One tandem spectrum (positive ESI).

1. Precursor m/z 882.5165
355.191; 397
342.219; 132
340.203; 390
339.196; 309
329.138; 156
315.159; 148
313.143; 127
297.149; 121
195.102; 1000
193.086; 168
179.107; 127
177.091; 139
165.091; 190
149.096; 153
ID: By mass alone: 149.096 C10H13O+. tR 375 s.

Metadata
Organism: Zea mays, Bacillus subtilis
Acquired on: Q-Exactive
Preparation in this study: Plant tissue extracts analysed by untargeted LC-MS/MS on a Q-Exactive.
Material: root
Time: time point T4
Project: Corn Time Laps II
